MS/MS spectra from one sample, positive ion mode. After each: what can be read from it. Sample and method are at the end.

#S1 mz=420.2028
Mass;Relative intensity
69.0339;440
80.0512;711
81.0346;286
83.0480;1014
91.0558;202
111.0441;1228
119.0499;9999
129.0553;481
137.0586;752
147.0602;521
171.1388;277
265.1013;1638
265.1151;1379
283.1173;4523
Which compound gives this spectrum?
Likely formula C22H26O7 ([M+NH4]+, ion C22H30NO7+). Confidence 0.87. Retention time: 5.3 min.
Fragment ions: 69.0339 C4H5O+; 83.0480 C5H7O+; 111.0441 C6H7O2+; 119.0499 C8H7O+; 129.0553 C6H9O3+; 137.0586 C8H9O2+; 283.1173 C14H19O6+ (C8H11NO lost)

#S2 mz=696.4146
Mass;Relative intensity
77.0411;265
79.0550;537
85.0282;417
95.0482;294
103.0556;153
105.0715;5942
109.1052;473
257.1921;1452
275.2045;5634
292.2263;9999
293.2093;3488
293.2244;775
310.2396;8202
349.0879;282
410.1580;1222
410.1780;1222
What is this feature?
Fragments with one fitting formula: 79.0550 C6H7+. Ranked ion formulas (unconfirmed): C37H62NO9S+ (97% of fragment height). Retention time: 5.5 min.

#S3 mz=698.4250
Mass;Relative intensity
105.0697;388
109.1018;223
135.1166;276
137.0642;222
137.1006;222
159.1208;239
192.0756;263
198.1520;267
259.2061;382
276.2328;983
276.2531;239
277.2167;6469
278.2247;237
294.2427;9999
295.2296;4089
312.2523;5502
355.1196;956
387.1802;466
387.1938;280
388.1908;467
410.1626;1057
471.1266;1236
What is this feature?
Ranked ion formulas (unconfirmed): C33H65NO12P+ (87% of fragment height). Retention time: 5.5 min.

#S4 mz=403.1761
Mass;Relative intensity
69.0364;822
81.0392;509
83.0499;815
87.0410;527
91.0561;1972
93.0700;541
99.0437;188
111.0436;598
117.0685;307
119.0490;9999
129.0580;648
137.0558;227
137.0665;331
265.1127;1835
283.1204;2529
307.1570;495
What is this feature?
Likely formula C22H26O7 ([M+H]+, ion C22H27O7+). Class: Benzene and substituted derivatives. Confidence 0.88. Retention time: 5.3 min.
Fragment ions: 83.0499 C5H7O+; 93.0700 C7H9+; 111.0436 C6H7O2+; 119.0490 C8H7O+; 283.1204 C14H19O6+ (C8H8O lost); 307.1570 C17H23O5+ (C5H4O2 lost)

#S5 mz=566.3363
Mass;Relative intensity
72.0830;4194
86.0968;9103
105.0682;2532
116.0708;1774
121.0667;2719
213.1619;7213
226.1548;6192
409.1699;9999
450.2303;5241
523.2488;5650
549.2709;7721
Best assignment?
Fragments with one fitting formula: 116.0708 C5H10NO2+, 86.0968 C5H12N+. Retention time: 5.4 min.

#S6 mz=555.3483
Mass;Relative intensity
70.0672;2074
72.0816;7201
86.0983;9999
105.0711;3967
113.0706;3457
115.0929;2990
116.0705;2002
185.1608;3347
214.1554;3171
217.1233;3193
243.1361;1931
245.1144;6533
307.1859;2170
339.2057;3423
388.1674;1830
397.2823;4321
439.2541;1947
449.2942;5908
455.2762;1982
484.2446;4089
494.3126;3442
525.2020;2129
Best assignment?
Fragments with one fitting formula: 116.0705 C5H10NO2+, 72.0816 C4H10N+. Retention time: 5.4 min.

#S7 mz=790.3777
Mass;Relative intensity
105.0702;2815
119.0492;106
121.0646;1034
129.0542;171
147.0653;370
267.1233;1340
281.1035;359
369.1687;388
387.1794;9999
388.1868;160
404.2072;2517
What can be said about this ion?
Likely formula C22H26O6 ([2M+NH4]+, ion C44H56NO12+). This ion alone may not settle the call. Confidence 0.83. Retention time: 5.4 min.
Fragment ions: 105.0702 C8H9+; 121.0646 C8H9O+; 267.1233 C14H19O5+; 387.1794 C22H27O6+; 404.2072 C22H30NO6+

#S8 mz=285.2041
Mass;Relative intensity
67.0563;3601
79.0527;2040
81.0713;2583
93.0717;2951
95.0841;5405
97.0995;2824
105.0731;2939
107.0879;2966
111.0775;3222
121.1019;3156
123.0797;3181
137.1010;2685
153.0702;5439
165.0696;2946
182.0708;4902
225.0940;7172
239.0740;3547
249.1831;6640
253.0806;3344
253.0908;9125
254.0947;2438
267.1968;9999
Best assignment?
Best ion formula, uncertain: C16H29O4+. A better scan would help confirm this. Some main peaks are unassigned, so the spectrum may be mixed. Retention time: 5.4 min.

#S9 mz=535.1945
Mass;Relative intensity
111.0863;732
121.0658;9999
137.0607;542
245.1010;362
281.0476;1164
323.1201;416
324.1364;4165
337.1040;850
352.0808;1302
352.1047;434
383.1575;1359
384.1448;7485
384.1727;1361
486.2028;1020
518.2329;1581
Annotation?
Best ion formula, uncertain: C30H31O9+. A better scan would help confirm this. Confidence 0.68. Retention time: 5.3 min.
Fragment ions: 121.0658 C8H9O+; 137.0607 C8H9O2+; 281.0476 C16H9O5+

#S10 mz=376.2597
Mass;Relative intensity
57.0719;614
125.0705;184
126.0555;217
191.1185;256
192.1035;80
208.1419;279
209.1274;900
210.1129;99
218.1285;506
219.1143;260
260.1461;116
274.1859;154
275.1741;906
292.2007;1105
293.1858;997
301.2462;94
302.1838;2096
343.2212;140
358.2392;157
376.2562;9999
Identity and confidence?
Tentatively CC(C)(C)C(=O)Nc1cc(NC(=O)C(C)(C)C)cc(NC(=O)C(C)(C)C)c1 (C21H33N3O3, [M+H]+). Class: Benzene and substituted derivatives. Confidence 0.69. Retention time: 5.4 min.
Fragment ions: 125.0705 C6H9N2O+; 126.0555 C6H8NO2+; 191.1185 C11H15N2O+ (C10H19NO2 lost); 209.1274 C11H17N2O2+ (C10H17NO lost); 210.1129 C11H16NO3+ (C10H18N2 lost); 218.1285 C12H16N3O+ (C9H18O2 lost); 219.1143 C12H15N2O2+ (C9H19NO lost); 275.1741 C16H23N2O2+ (C5H11NO lost); 292.2007 C16H26N3O2+ (C5H8O lost); 293.1858 C16H25N2O3+ (C5H9N lost); 302.1838 C17H24N3O2+ (C4H10O lost); 376.2562 C21H34N3O3+ (precursor)
Ranked candidates for C21H33N3O3 [M+H]+: 69% CC(C)(C)C(=O)Nc1cc(NC(=O)C(C)(C)C)cc(NC(=O)C(C)(C)C)c1; 31% other

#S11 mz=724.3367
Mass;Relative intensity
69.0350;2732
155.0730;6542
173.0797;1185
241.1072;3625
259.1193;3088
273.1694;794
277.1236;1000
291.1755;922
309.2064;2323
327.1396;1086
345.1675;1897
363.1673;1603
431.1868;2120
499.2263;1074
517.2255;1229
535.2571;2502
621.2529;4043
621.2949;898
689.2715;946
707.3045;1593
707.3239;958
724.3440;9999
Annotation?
Best ion formula, uncertain: C32H54NO17+. Class: Carboxylic acids and derivatives. A better scan would help confirm this. Confidence 0.87. Retention time: 5.2 min.
Fragment ions: 69.0350 C4H5O+; 173.0797 C8H13O4+; 241.1072 C12H17O5+; 259.1193 C12H19O6+; 273.1694 C14H25O5+; 277.1236 C19H17O2+; 291.1755 C21H23O+; 309.2064 C18H29O4+; 327.1396 C23H19O2+; 363.1673 C16H27O9+; 517.2255 C24H37O12+; 535.2571 C21H43O15+ (C11H11NO2 lost); 621.2529 C31H41O13+ (CH13NO4 lost); 621.2949 C25H49O17+ (C7H5N lost); 724.3440 C32H54NO17+ (precursor)

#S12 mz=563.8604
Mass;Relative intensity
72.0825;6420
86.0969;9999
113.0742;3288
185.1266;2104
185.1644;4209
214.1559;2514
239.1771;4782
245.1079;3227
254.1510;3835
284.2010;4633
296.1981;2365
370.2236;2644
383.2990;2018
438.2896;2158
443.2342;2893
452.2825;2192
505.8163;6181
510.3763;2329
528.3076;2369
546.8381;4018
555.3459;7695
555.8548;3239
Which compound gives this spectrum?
Fragments with one fitting formula: 86.0969 C5H12N+, 72.0825 C4H10N+. Retention time: 5.4 min.

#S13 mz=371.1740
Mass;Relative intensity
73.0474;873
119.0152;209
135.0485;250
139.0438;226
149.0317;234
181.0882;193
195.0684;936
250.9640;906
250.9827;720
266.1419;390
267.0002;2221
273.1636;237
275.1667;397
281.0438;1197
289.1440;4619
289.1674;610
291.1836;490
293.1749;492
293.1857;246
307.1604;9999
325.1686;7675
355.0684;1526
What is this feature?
Composition C22H24N2NaO2+; not identified further. This ion alone may not settle the call. Some main peaks are unassigned, so the spectrum may be mixed. Retention time: 5.2 min.

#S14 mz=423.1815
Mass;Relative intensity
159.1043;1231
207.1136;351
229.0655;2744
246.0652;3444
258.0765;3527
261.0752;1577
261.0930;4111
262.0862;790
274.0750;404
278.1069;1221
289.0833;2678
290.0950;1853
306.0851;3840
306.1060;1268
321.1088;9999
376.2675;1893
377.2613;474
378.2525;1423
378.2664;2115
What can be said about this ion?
Best ion formula, uncertain: C25H27O6+. This ion alone may not settle the call. Retention time: 5.5 min.

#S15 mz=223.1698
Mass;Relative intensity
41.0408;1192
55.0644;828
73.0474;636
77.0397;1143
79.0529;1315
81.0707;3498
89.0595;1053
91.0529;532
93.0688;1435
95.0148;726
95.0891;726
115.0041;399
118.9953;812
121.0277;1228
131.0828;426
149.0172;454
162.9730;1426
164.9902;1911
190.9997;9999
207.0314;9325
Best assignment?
Best ion formula, uncertain: C14H23O2+. Some main peaks are unassigned, so the spectrum may be mixed. Retention time: 5.3 min.

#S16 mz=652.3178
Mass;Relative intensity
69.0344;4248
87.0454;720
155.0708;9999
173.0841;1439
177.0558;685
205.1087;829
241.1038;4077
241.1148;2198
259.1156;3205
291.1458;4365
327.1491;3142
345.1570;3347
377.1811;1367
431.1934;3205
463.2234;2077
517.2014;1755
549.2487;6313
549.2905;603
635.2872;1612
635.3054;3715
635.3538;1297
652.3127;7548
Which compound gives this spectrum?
Best ion formula, uncertain: C29H50NO15+. Class: Carboxylic acids and derivatives. Confidence 0.78. Retention time: 5.3 min.
Fragment ions: 69.0344 C4H5O+; 87.0454 C4H7O2+; 155.0708 C8H11O3+; 177.0558 C10H9O3+; 205.1087 C9H17O5+; 241.1038 C19H13+; 259.1156 C12H19O6+; 291.1458 C13H23O7+; 345.1570 C16H25O8+; 377.1811 C17H29O9+; 431.1934 C20H31O10+; 549.2905 C26H45O12+ (C3H5NO3 lost); 635.2872 C29H47O15+ (NH3 lost); 652.3127 C29H50NO15+ (precursor)

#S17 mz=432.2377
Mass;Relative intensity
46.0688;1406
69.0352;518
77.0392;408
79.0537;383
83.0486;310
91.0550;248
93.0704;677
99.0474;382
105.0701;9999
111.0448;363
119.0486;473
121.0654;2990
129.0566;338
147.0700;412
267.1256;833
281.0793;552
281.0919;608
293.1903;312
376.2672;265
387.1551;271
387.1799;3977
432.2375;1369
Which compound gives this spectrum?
Best ion formula, uncertain: C24H34NO6+. Confidence 0.85. Retention time: 5.4 min.
Fragment ions: 69.0352 C4H5O+; 77.0392 C6H5+; 93.0704 C7H9+; 105.0701 C8H9+; 119.0486 C8H7O+; 121.0654 C8H9O+; 387.1799 C22H27O6+ (C2H7N lost); 432.2375 C24H34NO6+ (precursor)

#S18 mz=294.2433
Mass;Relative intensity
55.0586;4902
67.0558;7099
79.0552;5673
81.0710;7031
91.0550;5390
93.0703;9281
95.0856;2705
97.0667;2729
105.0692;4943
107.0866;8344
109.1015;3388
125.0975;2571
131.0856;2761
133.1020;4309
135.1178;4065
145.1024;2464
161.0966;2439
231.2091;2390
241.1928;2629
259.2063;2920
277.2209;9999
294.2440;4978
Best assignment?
Composition C18H32NO2+; not identified further. Confidence 1.00. Retention time: 5.3 min.
Fragment ions: 67.0558 C5H7+; 79.0552 C6H7+; 81.0710 C6H9+; 91.0550 C7H7+; 93.0703 C7H9+; 95.0856 C7H11+ (C11H21NO2 lost); 105.0692 C8H9+ (C10H23NO2 lost); 107.0866 C8H11+ (C10H21NO2 lost); 109.1015 C8H13+ (C10H19NO2 lost); 125.0975 C8H13O+ (C10H19NO lost); 131.0856 C10H11+ (C8H21NO2 lost); 133.1020 C10H13+ (C8H19NO2 lost); 135.1178 C10H15+ (C8H17NO2 lost); 145.1024 C11H13+ (C7H19NO2 lost); 161.0966 C11H13O+ (C7H19NO lost); 231.2091 C17H27+ (CH5NO2 lost); 259.2063 C18H27O+ (H2O + NH3 lost); 294.2440 C18H32NO2+ (precursor)

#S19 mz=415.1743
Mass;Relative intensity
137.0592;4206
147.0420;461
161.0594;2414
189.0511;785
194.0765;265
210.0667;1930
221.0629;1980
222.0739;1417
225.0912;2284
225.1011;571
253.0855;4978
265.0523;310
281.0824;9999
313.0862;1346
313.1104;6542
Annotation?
Best ion formula, uncertain: C23H27O7+. Confidence 0.73. Retention time: 5.4 min.
Fragment ions: 137.0592 C8H9O2+; 161.0594 C10H9O2+; 225.0912 C15H13O2+ (C8H14O5 lost); 253.0855 C16H13O3+ (C7H14O4 lost); 281.0824 C17H13O4+ (C6H14O3 lost); 313.0862 C21H13O3+ (C2H14O4 lost); 313.1104 C18H17O5+ (C5H10O2 lost)
Ranked candidates for C23H26O7 [M+H]+: 32% COc1cc(C2Oc3c(OC)cc(C=O)cc3C2COC(=O)CC(C)C)ccc1O; 68% other

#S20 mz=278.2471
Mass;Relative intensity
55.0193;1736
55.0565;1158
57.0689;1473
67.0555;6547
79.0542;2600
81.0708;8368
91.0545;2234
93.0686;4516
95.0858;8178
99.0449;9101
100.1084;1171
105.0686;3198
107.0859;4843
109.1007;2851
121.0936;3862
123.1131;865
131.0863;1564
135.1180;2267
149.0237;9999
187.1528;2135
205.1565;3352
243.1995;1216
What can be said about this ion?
Composition C18H32NO+; not identified further. Confidence 0.98. Retention time: 5.3 min.
Fragment ions: 55.0193 C3H3O+; 57.0689 C4H9+; 67.0555 C5H7+; 79.0542 C6H7+ (C12H25NO lost); 81.0708 C6H9+ (C12H23NO lost); 91.0545 C7H7+ (C11H25NO lost); 93.0686 C7H9+ (C11H23NO lost); 95.0858 C7H11+ (C11H21NO lost); 105.0686 C8H9+ (C10H23NO lost); 107.0859 C8H11+ (C10H21NO lost); 109.1007 C8H13+ (C10H19NO lost); 131.0863 C10H11+ (C8H21NO lost); 135.1180 C10H15+ (C8H17NO lost)

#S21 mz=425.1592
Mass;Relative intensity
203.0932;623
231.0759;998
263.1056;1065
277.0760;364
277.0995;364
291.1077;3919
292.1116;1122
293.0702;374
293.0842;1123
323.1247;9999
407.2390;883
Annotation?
Losses from the precursor: C6H10O5 to 263.1056. Ranked ion formulas (unconfirmed): C16H29N2O9S+ (93% of fragment height). Retention time: 5.3 min.

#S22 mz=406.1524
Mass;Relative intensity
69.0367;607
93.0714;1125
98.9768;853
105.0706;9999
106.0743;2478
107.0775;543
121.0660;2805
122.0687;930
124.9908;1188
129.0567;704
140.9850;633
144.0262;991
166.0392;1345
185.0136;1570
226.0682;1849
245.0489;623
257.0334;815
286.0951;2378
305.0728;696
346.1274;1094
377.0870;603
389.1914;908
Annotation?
Fragments with one fitting formula: 105.0706 C8H9+, 93.0714 C7H9+. Retention time: 5.4 min.

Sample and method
Source given for the study: unidentified soil organisms
Instrument: TripleTOF 5600
Method: positive mode, TripleTOF 5600
Material: soil
Project: Nitrogen deposition soil samples
